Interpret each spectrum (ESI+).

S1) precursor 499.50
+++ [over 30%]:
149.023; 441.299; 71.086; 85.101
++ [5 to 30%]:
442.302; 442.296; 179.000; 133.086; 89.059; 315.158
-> Small ions: 149.023 C8H5O3+, 133.086 C6H13O3+, 85.101 C6H13+, 71.086 C5H11+. Possible markers: 149.023 (phthalate), 133.086 (polyethylene glycol unit). tR 899 s.

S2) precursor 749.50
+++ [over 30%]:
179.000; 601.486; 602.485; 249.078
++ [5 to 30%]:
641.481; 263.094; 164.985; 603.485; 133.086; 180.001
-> Small ions: 133.086 C6H13O3+. Possible markers: 133.086 (polyethylene glycol unit). tR 899 s.

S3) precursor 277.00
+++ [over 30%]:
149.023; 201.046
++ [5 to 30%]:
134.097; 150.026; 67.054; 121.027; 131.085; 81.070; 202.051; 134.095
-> Small ions: 149.023 C8H5O3+. Possible markers: 149.023 (phthalate). tR 899 s.

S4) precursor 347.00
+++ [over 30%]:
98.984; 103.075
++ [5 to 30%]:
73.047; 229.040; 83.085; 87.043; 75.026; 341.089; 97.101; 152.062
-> Small ions: 97.101 C7H13+, 83.085 C6H11+. tR 899 s.

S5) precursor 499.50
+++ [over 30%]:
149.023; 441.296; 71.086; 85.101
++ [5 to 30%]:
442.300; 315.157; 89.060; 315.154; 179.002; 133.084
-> Small ions: 149.023 C8H5O3+, 89.060 C4H9O2+, 85.101 C6H13+, 71.086 C5H11+. Possible markers: 149.023 (phthalate), 89.060 (polyethylene glycol unit). tR 899 s.

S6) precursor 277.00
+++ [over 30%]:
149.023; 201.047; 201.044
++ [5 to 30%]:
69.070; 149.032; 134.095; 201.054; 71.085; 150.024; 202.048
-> Small ions: 71.085 C5H11+, 69.070 C5H9+. tR 899 s.

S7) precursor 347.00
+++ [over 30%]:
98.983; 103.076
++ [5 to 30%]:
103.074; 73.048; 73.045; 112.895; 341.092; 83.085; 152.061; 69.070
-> Small ions: 103.076 C5H11O2+, 83.085 C6H11+. tR 899 s.

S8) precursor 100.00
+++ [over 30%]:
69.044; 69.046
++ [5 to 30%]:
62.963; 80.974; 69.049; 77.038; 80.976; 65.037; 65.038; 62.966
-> No confident match or formula. tR 900 s.

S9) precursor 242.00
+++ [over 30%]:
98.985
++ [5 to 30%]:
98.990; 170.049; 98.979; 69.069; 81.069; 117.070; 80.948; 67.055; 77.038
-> No confident match or formula. tR 900 s.

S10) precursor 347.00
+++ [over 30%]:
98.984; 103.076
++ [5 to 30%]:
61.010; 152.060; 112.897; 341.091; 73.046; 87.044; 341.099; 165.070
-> Small ions: 103.076 C5H11O2+, 87.044 C4H7O2+. tR 900 s.

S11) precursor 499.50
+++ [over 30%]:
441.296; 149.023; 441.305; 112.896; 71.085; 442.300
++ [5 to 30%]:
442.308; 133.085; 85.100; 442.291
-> Small ions: 149.023 C8H5O3+. Possible markers: 149.023 (phthalate). tR 900 s.

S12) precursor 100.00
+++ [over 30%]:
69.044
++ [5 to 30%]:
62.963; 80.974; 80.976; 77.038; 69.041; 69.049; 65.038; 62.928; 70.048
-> Unknown. tR 900 s.

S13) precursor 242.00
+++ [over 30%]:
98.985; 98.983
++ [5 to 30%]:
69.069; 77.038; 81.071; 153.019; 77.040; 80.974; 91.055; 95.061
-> Unknown. tR 900 s.

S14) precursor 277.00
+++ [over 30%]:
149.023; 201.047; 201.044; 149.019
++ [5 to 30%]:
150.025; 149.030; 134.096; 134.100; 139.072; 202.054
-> Small ions: 149.023 C8H5O3+. Possible markers: 149.023 (phthalate). tR 900 s.

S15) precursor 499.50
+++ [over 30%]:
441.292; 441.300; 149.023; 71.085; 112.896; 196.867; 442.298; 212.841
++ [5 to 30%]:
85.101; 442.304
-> Small ions: 149.023 C8H5O3+, 85.101 C6H13+. Possible markers: 149.023 (phthalate). tR 900 s.

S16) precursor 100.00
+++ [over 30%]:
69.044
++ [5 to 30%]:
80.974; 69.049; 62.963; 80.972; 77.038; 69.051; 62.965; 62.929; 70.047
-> No confident match or formula. tR 900 s.

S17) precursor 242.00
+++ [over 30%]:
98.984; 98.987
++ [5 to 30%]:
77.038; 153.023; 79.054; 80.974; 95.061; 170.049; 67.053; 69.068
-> Unassigned. tR 900 s.

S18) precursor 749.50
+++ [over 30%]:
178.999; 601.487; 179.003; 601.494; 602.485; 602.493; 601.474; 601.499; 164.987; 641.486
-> Unassigned. tR 901 s.

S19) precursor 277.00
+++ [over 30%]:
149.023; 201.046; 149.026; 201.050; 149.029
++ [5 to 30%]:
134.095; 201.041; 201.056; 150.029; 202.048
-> Small ions: 149.023 C8H5O3+. Possible markers: 149.023 (phthalate). tR 901 s.

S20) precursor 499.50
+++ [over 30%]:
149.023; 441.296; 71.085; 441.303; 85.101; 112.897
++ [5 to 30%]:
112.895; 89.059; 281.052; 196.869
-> Small ions: 149.023 C8H5O3+, 85.101 C6H13+. Possible markers: 149.023 (phthalate). tR 901 s.

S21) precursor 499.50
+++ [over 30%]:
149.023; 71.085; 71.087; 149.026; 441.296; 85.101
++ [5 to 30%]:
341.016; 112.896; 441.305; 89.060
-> Small ions: 149.023 C8H5O3+, 89.060 C4H9O2+, 85.101 C6H13+. Possible markers: 149.023 (phthalate), 89.060 (polyethylene glycol unit). tR 901 s.

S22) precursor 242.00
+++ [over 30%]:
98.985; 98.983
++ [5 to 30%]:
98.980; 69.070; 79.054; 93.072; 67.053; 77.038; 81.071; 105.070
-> No annotation. tR 902 s.

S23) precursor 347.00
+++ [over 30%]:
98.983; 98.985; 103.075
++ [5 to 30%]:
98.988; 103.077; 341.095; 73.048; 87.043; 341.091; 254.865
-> Unknown. tR 902 s.

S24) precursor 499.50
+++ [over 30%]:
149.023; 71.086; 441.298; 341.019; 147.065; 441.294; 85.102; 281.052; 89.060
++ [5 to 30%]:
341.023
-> Small ions: 149.023 C8H5O3+, 147.065 C6H11O4+, 89.060 C4H9O2+, 71.086 C5H11+. Possible markers: 149.023 (phthalate), 89.060 (polyethylene glycol unit). tR 902 s.

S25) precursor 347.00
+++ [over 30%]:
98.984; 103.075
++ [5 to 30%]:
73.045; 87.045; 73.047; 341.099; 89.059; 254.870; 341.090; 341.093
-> Small ions: 87.045 C4H7O2+. tR 902 s.

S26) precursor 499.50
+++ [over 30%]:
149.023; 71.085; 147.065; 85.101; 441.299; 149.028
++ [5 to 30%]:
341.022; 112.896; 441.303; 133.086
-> Small ions: 147.065 C6H11O4+, 133.086 C6H13O3+, 85.101 C6H13+. Possible markers: 133.086 (polyethylene glycol unit). tR 902 s.

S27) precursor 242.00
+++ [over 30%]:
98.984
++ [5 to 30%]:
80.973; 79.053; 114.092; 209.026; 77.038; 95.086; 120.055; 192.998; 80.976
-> Unknown. tR 902 s.

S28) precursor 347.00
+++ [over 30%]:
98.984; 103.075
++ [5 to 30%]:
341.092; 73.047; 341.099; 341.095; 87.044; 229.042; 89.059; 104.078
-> Small ions: 103.075 C5H11O2+. tR 902 s.

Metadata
Run type: blank
Method: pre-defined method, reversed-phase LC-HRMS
Keywords: Network
